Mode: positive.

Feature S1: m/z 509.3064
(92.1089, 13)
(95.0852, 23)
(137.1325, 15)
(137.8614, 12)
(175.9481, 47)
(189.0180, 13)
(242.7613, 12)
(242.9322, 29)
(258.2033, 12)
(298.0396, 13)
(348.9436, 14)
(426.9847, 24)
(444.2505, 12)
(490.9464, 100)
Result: By mass alone: 137.1325 C10H17+, 95.0852 C7H11+. RT 17.2 min.

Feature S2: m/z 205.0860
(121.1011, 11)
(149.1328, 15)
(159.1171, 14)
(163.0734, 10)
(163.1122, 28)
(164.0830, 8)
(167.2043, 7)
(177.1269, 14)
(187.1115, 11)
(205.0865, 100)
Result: Tentative composition C12H13O3+. This scan alone may not settle the call. RT 17.1 min.

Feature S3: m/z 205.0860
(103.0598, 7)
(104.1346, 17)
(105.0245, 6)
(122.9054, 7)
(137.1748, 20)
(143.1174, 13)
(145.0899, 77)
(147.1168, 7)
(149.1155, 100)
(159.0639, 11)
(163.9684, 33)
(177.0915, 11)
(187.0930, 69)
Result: Tentative composition C12H13O3+. This scan alone may not settle the call. Much of the strong signal is not assigned to this ion. RT 17.1 min.

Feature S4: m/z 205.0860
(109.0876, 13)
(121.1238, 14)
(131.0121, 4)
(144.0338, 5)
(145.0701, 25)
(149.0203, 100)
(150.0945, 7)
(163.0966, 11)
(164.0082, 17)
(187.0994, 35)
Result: Tentative composition C12H13O3+. This scan alone may not settle the call. Much of the strong signal is not assigned to this ion. RT 16.3 min.

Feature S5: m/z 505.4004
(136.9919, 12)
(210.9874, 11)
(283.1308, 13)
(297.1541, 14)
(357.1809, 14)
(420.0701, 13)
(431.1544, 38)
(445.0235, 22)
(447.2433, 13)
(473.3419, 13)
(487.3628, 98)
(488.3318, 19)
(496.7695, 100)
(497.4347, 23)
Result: Tentative composition C30H53N2O4+. This scan alone may not settle the call. Much of the strong signal is not assigned to this ion. RT 17.4 min.

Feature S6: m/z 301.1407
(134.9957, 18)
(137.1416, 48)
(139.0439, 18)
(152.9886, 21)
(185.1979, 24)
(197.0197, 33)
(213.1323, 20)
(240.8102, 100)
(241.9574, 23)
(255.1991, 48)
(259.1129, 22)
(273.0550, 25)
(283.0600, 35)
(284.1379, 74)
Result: The ion is C16H22NaO4+. This ion alone may not settle the call. Much of the strong signal is not assigned to this ion. RT 16.8 min.

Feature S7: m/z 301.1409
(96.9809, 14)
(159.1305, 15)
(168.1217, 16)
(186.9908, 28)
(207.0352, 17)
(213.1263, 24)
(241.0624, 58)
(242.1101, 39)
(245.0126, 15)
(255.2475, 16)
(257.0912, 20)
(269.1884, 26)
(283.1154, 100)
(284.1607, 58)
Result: The ion is C16H22NaO4+. This ion alone may not settle the call. Much of the strong signal is not assigned to this ion. RT 17.0 min.

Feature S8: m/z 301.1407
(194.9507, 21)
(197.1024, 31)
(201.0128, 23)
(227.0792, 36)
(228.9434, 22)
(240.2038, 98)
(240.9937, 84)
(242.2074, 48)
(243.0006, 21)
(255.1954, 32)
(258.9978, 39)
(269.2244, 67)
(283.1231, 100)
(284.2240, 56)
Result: The ion is C16H22NaO4+. This ion alone may not settle the call. Much of the strong signal is not assigned to this ion. RT 16.4 min.

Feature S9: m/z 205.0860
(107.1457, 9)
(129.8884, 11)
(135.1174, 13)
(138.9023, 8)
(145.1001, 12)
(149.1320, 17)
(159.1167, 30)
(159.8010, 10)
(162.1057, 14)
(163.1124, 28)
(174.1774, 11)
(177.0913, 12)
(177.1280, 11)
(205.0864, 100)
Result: Tentative composition C12H13O3+. This scan alone may not settle the call. RT 16.7 min.

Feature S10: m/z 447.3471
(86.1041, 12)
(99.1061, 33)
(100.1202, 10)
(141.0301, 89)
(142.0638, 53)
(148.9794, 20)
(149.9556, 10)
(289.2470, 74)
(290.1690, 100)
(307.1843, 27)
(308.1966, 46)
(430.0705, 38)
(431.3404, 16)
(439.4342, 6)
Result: Tentative composition C28H47O4+. This scan alone may not settle the call. Much of the strong signal is not assigned to this ion. RT 17.4 min.

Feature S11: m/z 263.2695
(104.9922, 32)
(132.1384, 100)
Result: Tentative composition C14H35N2O2+. This scan alone may not settle the call. RT 17.5 min.
Annotated peaks: m/z 132.1384 C7H18NO+

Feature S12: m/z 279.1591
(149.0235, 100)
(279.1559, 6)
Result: Tentatively Dibutyl phthalate, CCCCOC(=O)c1ccccc1C(=O)OCCCC or a related isomer (C16H22O4, [M+H]+). Likely class: Benzene and substituted derivatives. RT 16.2 min.
Structure candidates for C16H22O4 [M+H]+, most likely first: 0.52 Dibutyl phthalate, CCCCOC(=O)c1ccccc1C(=O)OCCCC; 0.07 Diisobutyl phthalate, CC(C)COC(=O)c1ccccc1C(=O)OCC(C)C; 0.05 MEHP, CCCCC(CC)COC(=O)c1ccccc1C(=O)O; 0.36 something else
Annotated peaks: m/z 279.1559 C16H23O4+ (precursor); m/z 149.0235 C8H5O3+

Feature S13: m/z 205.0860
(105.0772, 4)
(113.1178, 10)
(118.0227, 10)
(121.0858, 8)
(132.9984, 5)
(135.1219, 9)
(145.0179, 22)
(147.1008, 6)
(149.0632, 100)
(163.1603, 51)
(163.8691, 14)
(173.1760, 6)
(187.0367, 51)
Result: Tentative composition C12H13O3+. This scan alone may not settle the call. Much of the strong signal is not assigned to this ion. RT 16.1 min.

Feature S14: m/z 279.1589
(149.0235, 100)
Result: Likely formula C16H22O4 ([M+H]+, ion C16H23O4+). RT 16.8 min.
Structure candidates for C16H22O4 [M+H]+, most likely first: 0.25 Octyl hydrogen phthalate, CCCCCCCCOC(=O)c1ccccc1C(=O)O; 0.06 Diisobutyl phthalate, CC(C)COC(=O)c1ccccc1C(=O)OCC(C)C; 0.06 Dibutyl phthalate, CCCCOC(=O)c1ccccc1C(=O)OCCCC; 0.63 something else
Annotated peaks: m/z 149.0235 C8H5O3+

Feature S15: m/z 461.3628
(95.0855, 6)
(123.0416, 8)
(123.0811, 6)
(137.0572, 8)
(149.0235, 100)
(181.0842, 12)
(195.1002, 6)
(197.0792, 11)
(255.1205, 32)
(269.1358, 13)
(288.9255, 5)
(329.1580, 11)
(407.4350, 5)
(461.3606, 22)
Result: Likely formula C29H48O4 ([M+H]+, ion C29H49O4+). Likely class: Benzene and substituted derivatives. This scan alone may not settle the call. RT 16.6 min.
Structure candidates for C29H48O4 [M+H]+, most likely first: 0.21 1-O-decyl 2-O-undecyl benzene-1,2-dicarboxylate, CCCCCCCCCCCOC(=O)c1ccccc1C(=O)OCCCCCCCCCC; 0.10 2-henicosoxycarbonylbenzoic acid, CCCCCCCCCCCCCCCCCCCCCOC(=O)c1ccccc1C(=O)O; 0.69 something else
Annotated peaks: m/z 461.3606 C29H49O4+ (precursor); m/z 195.1002 C11H15O3+; m/z 149.0235 C8H5O3+; m/z 123.0811 C8H11O+; m/z 95.0855 C7H11+

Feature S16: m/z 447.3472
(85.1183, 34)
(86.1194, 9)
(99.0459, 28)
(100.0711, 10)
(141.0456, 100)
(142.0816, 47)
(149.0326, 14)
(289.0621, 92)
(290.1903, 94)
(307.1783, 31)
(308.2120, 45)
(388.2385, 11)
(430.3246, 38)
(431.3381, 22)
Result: Tentative composition C29H43N4+. RT 17.0 min.

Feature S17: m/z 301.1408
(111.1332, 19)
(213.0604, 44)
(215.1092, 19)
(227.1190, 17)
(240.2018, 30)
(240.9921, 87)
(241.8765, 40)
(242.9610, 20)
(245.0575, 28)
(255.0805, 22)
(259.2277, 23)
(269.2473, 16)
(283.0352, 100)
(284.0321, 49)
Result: The ion is C16H22NaO4+. This ion alone may not settle the call. Much of the strong signal is not assigned to this ion. RT 17.4 min.

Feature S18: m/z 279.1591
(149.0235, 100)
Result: Tentatively Dibutyl phthalate, CCCCOC(=O)c1ccccc1C(=O)OCCCC or a related isomer (C16H22O4, [M+H]+). Likely class: Benzene and substituted derivatives. RT 17.0 min.
Structure candidates for C16H22O4 [M+H]+, most likely first: 0.52 Dibutyl phthalate, CCCCOC(=O)c1ccccc1C(=O)OCCCC; 0.07 Diisobutyl phthalate, CC(C)COC(=O)c1ccccc1C(=O)OCC(C)C; 0.05 MEHP, CCCCC(CC)COC(=O)c1ccccc1C(=O)O; 0.36 something else
Annotated peaks: m/z 149.0235 C8H5O3+

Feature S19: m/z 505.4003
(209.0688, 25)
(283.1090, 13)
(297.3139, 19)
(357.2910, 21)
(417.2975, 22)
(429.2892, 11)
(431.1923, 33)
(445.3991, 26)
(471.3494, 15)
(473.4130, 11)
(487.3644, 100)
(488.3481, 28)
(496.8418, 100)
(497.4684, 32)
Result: Tentative composition C30H53N2O4+. This scan alone may not settle the call. RT 16.9 min.

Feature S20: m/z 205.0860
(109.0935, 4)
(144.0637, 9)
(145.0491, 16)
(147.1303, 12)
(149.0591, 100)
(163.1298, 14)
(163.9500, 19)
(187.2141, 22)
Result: Tentative composition C12H13O3+. This scan alone may not settle the call. RT 16.7 min.
Annotated peaks: m/z 149.0591 C9H9O2+ (loss of C3H4O)

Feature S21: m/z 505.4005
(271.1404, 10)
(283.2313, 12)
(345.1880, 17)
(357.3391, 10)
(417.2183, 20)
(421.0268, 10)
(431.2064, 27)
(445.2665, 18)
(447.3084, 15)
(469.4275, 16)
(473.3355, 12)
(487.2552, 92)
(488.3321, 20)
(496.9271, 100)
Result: Tentative composition C30H53N2O4+. This scan alone may not settle the call. Much of the strong signal is not assigned to this ion. RT 16.2 min.

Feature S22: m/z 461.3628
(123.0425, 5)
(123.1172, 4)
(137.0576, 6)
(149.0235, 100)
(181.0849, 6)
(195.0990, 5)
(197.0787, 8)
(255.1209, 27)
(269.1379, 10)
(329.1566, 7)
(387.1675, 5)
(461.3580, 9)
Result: Likely formula C29H48O4 ([M+H]+, ion C29H49O4+). Likely class: Benzene and substituted derivatives. This scan alone may not settle the call. RT 16.4 min.
Structure candidates for C29H48O4 [M+H]+, most likely first: 0.21 1-O-decyl 2-O-undecyl benzene-1,2-dicarboxylate, CCCCCCCCCCCOC(=O)c1ccccc1C(=O)OCCCCCCCCCC; 0.10 2-henicosoxycarbonylbenzoic acid, CCCCCCCCCCCCCCCCCCCCCOC(=O)c1ccccc1C(=O)O; 0.69 something else
Annotated peaks: m/z 461.3580 C29H49O4+ (precursor); m/z 181.0849 C10H13O3+; m/z 149.0235 C8H5O3+; m/z 123.1172 C9H15+

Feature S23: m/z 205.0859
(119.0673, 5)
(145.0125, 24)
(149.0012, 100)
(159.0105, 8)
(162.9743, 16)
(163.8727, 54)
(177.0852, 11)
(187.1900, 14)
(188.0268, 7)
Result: Tentative composition C12H13O3+. This scan alone may not settle the call. Much of the strong signal is not assigned to this ion. RT 17.3 min.

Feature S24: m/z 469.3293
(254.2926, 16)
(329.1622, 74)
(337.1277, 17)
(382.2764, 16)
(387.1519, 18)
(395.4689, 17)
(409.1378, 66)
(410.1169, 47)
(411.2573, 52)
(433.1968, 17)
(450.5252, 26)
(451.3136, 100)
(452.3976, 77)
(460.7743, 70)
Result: Tentative composition C30H45O4+. RT 16.5 min.

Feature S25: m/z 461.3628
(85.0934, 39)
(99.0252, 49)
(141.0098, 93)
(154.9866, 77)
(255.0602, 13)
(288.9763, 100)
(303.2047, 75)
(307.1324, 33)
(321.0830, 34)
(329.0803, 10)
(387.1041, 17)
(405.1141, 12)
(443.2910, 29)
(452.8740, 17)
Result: Tentative composition C29H49O4+. This scan alone may not settle the call. Much of the strong signal is not assigned to this ion. RT 16.4 min.

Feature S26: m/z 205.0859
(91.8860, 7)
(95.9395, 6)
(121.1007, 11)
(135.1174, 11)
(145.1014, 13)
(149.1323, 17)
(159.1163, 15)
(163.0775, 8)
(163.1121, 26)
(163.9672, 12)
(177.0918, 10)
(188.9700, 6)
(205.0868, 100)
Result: Tentative composition C12H13O3+. This scan alone may not settle the call. RT 17.3 min.

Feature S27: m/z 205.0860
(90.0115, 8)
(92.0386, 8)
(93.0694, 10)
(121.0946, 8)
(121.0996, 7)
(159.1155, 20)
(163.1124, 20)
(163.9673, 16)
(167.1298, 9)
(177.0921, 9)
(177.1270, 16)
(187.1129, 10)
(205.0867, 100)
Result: Tentative composition C12H13O3+. This scan alone may not settle the call. RT 17.5 min.

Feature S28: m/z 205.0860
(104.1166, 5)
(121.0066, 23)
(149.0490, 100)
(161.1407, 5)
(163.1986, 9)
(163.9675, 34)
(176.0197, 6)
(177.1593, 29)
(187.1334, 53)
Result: Tentative composition C12H13O3+. This scan alone may not settle the call. Much of the strong signal is not assigned to this ion. RT 16.9 min.

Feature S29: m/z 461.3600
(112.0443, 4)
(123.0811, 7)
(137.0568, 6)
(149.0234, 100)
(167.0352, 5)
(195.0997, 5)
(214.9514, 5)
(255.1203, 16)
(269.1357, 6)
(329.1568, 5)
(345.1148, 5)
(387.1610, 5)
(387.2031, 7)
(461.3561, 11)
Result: Likely formula C29H48O4 ([M+H]+, ion C29H49O4+). Likely class: Benzene and substituted derivatives. This scan alone may not settle the call. RT 16.2 min.
Structure candidates for C29H48O4 [M+H]+, most likely first: 0.19 1-O-decyl 2-O-undecyl benzene-1,2-dicarboxylate, CCCCCCCCCCCOC(=O)c1ccccc1C(=O)OCCCCCCCCCC; 0.09 2-henicosoxycarbonylbenzoic acid, CCCCCCCCCCCCCCCCCCCCCOC(=O)c1ccccc1C(=O)O; 0.72 something else
Annotated peaks: m/z 149.0234 C8H5O3+; m/z 123.0811 C8H11O+

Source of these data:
Instrument: LTQ Velos ETD
Study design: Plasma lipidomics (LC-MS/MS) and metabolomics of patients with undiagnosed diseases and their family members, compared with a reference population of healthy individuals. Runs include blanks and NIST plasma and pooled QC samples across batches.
Run details: method: LC-MS/MS lipidomics, positive mode; run type: blank
Dataset: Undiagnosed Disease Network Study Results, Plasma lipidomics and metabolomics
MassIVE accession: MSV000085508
